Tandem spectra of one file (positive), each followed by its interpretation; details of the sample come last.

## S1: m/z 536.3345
(104.1066, 18)[C5H14NO+] (105.1099, 2) (124.9991, 5)[C2H6O4P+] (184.0735, 100)[C5H15NO4P+] (185.0761, 6) (258.1119, 2) (475.2409, 2) (518.3223, 11)[C26H49NO7P+] (519.3245, 5) (536.3365, 3)[precursor]
Assignment: A weak lead: LPC 18:2;O, C26H50NO8P, [M+H]+. Estimated probability 0.93. RT = 346 s

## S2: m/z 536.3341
(86.0959, 5)[C5H12N+] (104.1070, 17)[C5H14NO+] (125.0009, 4) (166.0622, 2) (184.0734, 100)[C5H15NO4P+] (185.0764, 6) (500.3117, 5)[C26H47NO6P+] (518.3230, 22)[C26H49NO7P+] (519.3289, 4)
Assignment: Ion C26H51NO8P+, likely [M+H]+ of C26H50NO8P; structure open. Class: Glycerophospholipids. Estimated probability 0.80. RT = 349 s

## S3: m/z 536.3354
(86.0962, 3) (104.1076, 22)[C5H14NO+] (124.9999, 5)[C2H6O4P+] (184.0737, 100)[C5H15NO4P+] (185.0752, 3) (500.3178, 3) (518.3256, 20)[C26H49NO7P+] (519.3282, 10)
Assignment: Ion C26H51NO8P+, likely [M+H]+ of C26H50NO8P; structure open. Class: Glycerophospholipids. Estimated probability 0.80. RT = 350 s

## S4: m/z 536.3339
(86.0963, 3) (104.1066, 13)[C5H14NO+] (125.0028, 2) (184.0732, 100)[C5H15NO4P+] (185.0774, 6) (500.3177, 3) (518.3234, 15)[C26H49NO7P+] (519.3281, 3)
Assignment: A weak lead: LPC 18:2;O, C26H50NO8P, [M+H]+. Estimated probability 0.93. RT = 352 s

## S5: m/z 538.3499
(86.0968, 8)[C5H12N+] (104.1083, 21) (124.9993, 5)[C2H6O4P+] (184.0725, 100)[C5H15NO4P+] (185.0740, 7) (357.1346, 6) (518.3260, 5) (520.3395, 14)[C26H51NO7P+] (521.3467, 6) (536.3353, 9)
Assignment: Likely the lipid LPC 18:1;O (C26H52NO8P, [M+H]+). Estimated probability 0.88. RT = 366 s

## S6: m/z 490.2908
(86.0962, 10)[C5H12N+] (104.1066, 4)[C5H14NO+] (146.9817, 87)[C2H5NaO4P+] (164.9919, 4)[C2H7NaO5P+] (229.2152, 7)[C14H29O2+] (285.2432, 100)[C17H33O3+] (286.2464, 22) (431.2172, 46)[C19H37NaO7P+] (432.2192, 9) (490.2907, 18)[precursor]
Assignment: A weak lead: LPC 14:0, C22H46NO7P, [M+Na]+. Estimated probability 0.65. RT = 381 s

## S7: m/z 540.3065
(86.0942, 6) (104.1077, 40)[C5H14NO+] (146.9819, 28)[C2H5NaO4P+] (184.0748, 5)[C12H10NO+] (200.9545, 5) (335.2555, 9)[C19H36NaO3+] (481.2313, 100)[C23H39NaO7P+] (482.2357, 34) (483.2380, 5) (540.3048, 14)[precursor]
Assignment: Ion C26H48NNaO7P+, likely [M+Na]+ of C26H48NO7P; structure open. Class: Glycerophospholipids. Estimated probability 0.97. RT = 394 s

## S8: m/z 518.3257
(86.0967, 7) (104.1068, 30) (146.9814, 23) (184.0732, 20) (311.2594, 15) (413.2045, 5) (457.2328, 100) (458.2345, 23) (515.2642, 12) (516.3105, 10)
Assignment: Ion C26H49NO7P+, likely [M+H]+ of C26H48NO7P; structure open. Much of the strong signal is not assigned to this ion. RT = 398 s

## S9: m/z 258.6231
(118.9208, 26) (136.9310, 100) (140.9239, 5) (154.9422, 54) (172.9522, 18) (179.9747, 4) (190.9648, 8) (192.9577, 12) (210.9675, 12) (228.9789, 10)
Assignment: Likely inorganic or metal-containing ion. Estimated probability 0.80. RT = 403 s

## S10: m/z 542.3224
(86.0965, 8)[C5H12N+] (95.0856, 4) (146.9817, 100)[C2H5NaO4P+] (164.9916, 3) (337.2740, 66)[C21H37O3+] (338.2777, 17) (359.2555, 7)[C21H36NaO3+] (483.2484, 60)[C23H41NaO7P+] (484.2518, 15) (542.3221, 21)[precursor]
Assignment: Ion C26H50NNaO7P+, likely [M+Na]+ of C26H50NO7P; structure open. Class: Glycerophospholipids. Estimated probability 1.00. RT = 405 s

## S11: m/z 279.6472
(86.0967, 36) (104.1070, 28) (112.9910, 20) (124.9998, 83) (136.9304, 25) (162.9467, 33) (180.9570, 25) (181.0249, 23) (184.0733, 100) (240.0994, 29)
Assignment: Likely inorganic or metal-containing ion. A better scan would help confirm this. Estimated probability 0.78. RT = 406 s

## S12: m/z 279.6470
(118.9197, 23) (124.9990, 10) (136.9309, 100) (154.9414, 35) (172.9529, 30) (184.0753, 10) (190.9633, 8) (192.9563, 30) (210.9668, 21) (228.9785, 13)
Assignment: Likely inorganic or metal-containing ion. Estimated probability 0.80. RT = 408 s

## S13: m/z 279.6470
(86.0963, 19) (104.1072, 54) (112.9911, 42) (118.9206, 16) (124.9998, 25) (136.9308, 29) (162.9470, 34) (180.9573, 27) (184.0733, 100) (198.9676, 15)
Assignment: Likely inorganic or metal-containing ion. A better scan would help confirm this. Estimated probability 0.78. RT = 410 s

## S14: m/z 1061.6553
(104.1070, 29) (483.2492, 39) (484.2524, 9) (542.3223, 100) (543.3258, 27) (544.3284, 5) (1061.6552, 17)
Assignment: Ion formula probably C52H100N2NaO14P2+. Much of the strong signal is not assigned to this ion. RT = 412 s

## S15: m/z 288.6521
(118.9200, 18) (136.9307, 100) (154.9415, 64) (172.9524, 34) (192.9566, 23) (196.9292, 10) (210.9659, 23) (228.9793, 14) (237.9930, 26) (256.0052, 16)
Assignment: Likely inorganic or metal-containing ion. Estimated probability 0.80. RT = 413 s

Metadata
Source given for the study: food metagenome
MS platform: maXis
Method: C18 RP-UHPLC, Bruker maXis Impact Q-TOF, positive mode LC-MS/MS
Material: food and beverage
Extract: ethanol
Study: Global Foodomics dataset 3500
Tags: food
